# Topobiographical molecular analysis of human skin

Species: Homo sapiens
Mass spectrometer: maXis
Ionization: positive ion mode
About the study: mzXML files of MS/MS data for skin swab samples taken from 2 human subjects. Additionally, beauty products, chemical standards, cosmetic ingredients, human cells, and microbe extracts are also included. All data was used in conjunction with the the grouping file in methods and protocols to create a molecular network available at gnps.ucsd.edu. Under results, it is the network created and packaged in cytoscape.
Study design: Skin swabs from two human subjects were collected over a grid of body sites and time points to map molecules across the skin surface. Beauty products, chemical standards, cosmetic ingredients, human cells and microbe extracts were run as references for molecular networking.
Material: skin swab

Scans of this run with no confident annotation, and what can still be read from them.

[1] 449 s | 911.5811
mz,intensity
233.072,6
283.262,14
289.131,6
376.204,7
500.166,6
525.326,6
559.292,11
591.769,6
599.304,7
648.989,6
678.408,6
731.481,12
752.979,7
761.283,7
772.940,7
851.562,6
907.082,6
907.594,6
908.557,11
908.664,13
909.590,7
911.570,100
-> Best ion formula, uncertain: C48H89KO11P+. This ion alone may not settle the call.

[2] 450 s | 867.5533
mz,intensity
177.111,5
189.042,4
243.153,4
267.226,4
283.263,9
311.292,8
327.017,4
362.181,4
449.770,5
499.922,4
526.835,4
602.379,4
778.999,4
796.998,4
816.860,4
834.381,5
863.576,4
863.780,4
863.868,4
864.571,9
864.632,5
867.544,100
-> Best ion formula, uncertain: C46H85KO10P+. This ion alone may not settle the call.

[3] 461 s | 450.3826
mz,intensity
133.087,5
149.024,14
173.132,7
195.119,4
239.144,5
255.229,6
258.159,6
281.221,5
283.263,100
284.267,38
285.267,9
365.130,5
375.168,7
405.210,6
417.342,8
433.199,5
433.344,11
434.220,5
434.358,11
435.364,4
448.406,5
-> Best ion formula, uncertain: C24H52NO6+. This scan alone may not settle the call. Some main peaks are unassigned, so the spectrum may be mixed.

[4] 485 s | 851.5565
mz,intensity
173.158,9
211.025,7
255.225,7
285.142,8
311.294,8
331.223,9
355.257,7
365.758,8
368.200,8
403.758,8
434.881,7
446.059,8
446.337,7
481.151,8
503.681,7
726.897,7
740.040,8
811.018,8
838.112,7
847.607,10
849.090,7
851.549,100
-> Best ion formula, uncertain: C42H84KO14+. This ion alone may not settle the call.

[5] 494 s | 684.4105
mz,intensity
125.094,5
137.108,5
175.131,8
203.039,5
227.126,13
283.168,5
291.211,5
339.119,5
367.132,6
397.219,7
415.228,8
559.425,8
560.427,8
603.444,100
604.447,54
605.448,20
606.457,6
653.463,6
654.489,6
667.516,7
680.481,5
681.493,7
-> Best ion formula, uncertain: C31H64NaO12S+. What was isolated is the M+1 isotope of that ion. (p = 0.65)
